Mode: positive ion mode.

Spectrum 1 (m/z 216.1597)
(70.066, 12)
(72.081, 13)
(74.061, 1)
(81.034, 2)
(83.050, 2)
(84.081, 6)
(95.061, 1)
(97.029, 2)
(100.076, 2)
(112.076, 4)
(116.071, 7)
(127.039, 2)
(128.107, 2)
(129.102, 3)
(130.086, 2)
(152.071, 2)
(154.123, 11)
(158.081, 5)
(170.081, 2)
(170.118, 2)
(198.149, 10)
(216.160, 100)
Ion C11H22NO3+, likely [M+H]+ of C11H21NO3; structure open. Likely class: Carboxylic acids and derivatives. RT 25 s.
Peak formulas, by exact mass: 70.066 C4H8N+ | 72.081 C4H10N+ | 74.061 C3H8NO+ | 81.034 C5H5O+ | 83.050 C5H7O+ | 84.081 C5H10N+ | 97.029 C5H5O2+ | 100.076 C5H10NO+ | 112.076 C6H10NO+ | 116.071 C5H10NO2+ | 128.107 C7H14NO+ | 130.086 C6H12NO2+ | 154.123 C9H16NO+ | 158.081 C7H12NO3+ | 170.118 C9H16NO2+ | 198.149 C11H20NO2+ | 216.160 precursor

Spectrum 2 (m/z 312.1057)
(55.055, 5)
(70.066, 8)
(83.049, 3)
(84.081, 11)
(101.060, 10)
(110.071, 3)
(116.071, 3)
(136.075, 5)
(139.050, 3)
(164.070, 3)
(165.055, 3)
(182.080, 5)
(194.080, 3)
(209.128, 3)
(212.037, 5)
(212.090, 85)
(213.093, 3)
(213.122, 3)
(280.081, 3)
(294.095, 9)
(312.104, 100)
Mass differences fit H2O to 294.095. Ranked ion formulas (unconfirmed): C12H19NNaO7+ (70% of fragment height). Top candidate: [M+Na]+ of C12H19NO7. Under C12H19NNaO7+: main product ions: 294.095 C12H17NNaO6+, 212.090 C8H15NNaO4+, 194.080 C8H13NNaO3+, 182.080 C9H12NO3+, 136.075 C8H10NO+, 101.060 C5H9O2+, 84.081 C5H10N+, 70.066 C4H8N+, 55.055 C4H7+. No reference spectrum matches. RT 29 s.

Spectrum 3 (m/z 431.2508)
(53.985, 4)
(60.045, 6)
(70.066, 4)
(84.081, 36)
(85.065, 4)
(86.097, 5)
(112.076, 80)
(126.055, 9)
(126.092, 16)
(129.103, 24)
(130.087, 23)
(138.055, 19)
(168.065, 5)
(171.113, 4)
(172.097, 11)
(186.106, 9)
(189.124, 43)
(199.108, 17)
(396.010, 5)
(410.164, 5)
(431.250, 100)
Small ions: 138.055 C7H8NO2+, 130.087 C6H12NO2+, 129.103 C6H13N2O+, 126.092 C7H12NO+, 126.055 C6H8NO2+, 112.076 C6H10NO+, 86.097 C5H12N+, 84.081 C5H10N+, 70.066 C4H8N+. Formula: undetermined. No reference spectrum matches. RT 33 s.

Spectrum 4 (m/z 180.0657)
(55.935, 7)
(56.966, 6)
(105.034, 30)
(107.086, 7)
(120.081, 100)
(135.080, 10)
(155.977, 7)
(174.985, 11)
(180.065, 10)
Best ion formula, uncertain: C9H10NO3+. This ion alone may not settle the call. RT 87 s.
Peak formulas, by exact mass: 105.034 C7H5O+ | 180.065 precursor

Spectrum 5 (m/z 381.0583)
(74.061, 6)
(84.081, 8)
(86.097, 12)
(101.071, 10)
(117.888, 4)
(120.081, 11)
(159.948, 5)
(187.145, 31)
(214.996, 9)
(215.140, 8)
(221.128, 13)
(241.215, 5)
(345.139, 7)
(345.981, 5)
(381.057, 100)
Small ions: 120.081 C8H10N+, 101.071 C4H9N2O+, 86.097 C5H12N+, 84.081 C5H10N+, 74.061 C3H8NO+. Formula: undetermined. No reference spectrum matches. RT 177 s.

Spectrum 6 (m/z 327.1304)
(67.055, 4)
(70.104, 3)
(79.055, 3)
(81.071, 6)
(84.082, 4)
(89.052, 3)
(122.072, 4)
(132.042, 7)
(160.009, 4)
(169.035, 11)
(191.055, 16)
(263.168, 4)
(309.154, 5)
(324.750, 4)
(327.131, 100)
Ion C16H20N2NaO4+, likely [M+Na]+ of C16H20N2O4; structure open. Likely class: Pyridines and derivatives. This ion alone may not settle the call. RT 178 s.
Peak formulas, by exact mass: 67.055 C5H7+ | 79.055 C6H7+ | 81.071 C6H9+ | 84.082 C5H10N+ | 132.042 C6H7NNaO+ | 191.055 C8H10NNaO3+• | 327.131 precursor

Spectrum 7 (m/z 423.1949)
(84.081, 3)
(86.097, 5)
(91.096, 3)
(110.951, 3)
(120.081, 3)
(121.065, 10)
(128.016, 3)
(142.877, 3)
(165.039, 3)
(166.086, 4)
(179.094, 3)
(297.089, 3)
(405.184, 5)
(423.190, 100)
Mass differences fit H2O to 405.184. Small ions: 120.081 C8H10N+, 86.097 C5H12N+, 84.081 C5H10N+. Formula: undetermined. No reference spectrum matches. RT 179 s.

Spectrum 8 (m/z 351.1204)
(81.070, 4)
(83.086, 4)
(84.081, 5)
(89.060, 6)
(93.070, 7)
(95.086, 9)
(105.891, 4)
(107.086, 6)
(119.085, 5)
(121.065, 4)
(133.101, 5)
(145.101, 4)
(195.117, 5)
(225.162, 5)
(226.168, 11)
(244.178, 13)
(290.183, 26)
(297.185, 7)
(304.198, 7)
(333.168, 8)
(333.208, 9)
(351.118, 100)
Small ions: 145.101 C11H13+, 133.101 C10H13+, 121.065 C8H9O+, 119.085 C9H11+, 107.086 C8H11+, 95.086 C7H11+, 93.070 C7H9+, 89.060 C4H9O2+, 84.081 C5H10N+, 83.086 C6H11+, 81.070 C6H9+. Formula: undetermined. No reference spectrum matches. RT 192 s.

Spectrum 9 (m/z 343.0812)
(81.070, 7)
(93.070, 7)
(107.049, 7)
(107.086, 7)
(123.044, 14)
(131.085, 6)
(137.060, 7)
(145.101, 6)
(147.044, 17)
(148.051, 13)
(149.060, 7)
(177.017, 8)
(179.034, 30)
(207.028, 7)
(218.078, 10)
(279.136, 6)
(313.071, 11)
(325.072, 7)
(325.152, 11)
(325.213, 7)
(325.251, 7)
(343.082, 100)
Mass differences fit H2O to 325.072, CH2O to 313.071. Small ions: 123.044 C7H7O2+, 107.086 C8H11+, 107.049 C7H7O+, 93.070 C7H9+, 81.070 C6H9+. Formula: undetermined. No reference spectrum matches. RT 201 s.

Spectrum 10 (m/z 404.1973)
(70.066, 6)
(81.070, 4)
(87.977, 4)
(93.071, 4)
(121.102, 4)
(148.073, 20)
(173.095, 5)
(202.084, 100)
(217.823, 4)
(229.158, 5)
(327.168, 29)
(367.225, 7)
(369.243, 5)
Small ions: 70.066 C4H8N+. Ranked ion formulas (unconfirmed): C19H31N3NaO3S+ (74% of fragment height). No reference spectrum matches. RT 204 s.

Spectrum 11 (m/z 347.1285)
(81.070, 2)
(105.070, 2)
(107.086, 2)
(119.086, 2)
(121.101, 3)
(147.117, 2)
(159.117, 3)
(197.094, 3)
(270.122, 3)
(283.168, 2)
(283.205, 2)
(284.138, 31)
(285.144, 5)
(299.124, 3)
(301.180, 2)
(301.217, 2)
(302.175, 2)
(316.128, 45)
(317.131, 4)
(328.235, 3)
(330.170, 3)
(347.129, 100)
Small ions: 159.117 C12H15+, 121.101 C9H13+. Formula: undetermined. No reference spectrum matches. RT 247 s.

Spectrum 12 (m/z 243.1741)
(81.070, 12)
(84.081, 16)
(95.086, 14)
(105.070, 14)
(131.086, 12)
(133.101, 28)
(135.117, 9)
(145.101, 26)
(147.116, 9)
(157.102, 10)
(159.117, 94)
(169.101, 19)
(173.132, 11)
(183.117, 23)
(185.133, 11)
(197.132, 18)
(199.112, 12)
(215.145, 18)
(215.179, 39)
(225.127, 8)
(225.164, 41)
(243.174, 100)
Mass differences fit H2O to 225.164, CO to 215.179, C2H6O to 197.132. Small ions: 173.132 C13H17+, 169.101 C13H13+, 159.117 C12H15+, 157.102 C12H13+, 145.101 C11H13+, 135.117 C10H15+, 133.101 C10H13+, 131.086 C10H11+, 105.070 C8H9+, 95.086 C7H11+, 81.070 C6H9+. Formula: undetermined. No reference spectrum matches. RT 247 s.

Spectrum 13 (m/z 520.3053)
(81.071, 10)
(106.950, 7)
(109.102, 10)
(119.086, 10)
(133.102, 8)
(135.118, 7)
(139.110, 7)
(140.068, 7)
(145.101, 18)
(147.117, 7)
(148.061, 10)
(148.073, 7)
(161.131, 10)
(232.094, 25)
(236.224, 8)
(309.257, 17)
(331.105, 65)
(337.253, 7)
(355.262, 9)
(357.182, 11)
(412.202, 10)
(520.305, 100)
Small ions: 147.117 C11H15+, 145.101 C11H13+, 135.118 C10H15+, 133.102 C10H13+, 119.086 C9H11+, 109.102 C8H13+, 81.071 C6H9+. Formula: undetermined. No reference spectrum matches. RT 282 s.

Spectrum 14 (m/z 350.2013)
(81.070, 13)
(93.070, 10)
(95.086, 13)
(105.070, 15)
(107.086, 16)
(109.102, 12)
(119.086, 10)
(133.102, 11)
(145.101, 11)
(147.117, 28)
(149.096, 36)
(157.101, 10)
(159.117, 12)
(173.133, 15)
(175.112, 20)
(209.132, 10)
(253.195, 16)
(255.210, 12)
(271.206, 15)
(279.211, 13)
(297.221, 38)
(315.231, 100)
Small ions: 173.133 C13H17+, 159.117 C12H15+, 149.096 C10H13O+, 147.117 C11H15+, 145.101 C11H13+, 133.102 C10H13+, 119.086 C9H11+, 109.102 C8H13+, 107.086 C8H11+, 105.070 C8H9+, 95.086 C7H11+, 93.070 C7H9+, 81.070 C6H9+. Formula: undetermined. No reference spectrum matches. RT 289 s.

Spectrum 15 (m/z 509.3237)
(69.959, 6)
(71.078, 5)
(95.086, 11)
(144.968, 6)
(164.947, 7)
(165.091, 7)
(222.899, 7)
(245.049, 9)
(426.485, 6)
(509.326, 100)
Best ion formula, uncertain: C30H46NaO5+. This ion alone may not settle the call. RT 362 s.

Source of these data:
Organism: Rattus norvegicus
Mass spectrometer: Q Exactive
Extract: methanol-water methanol-water (1:1)
Method: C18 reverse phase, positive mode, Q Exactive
Treatment: prebiotic diet (GOS and polydextrose)
Material: feces
Strain: Sprague Dawley
Time: time point 2
Latitude and longitude as deposited: 42.06 N, 87.67 W
Project: ONR Primary - Stool and Plasma
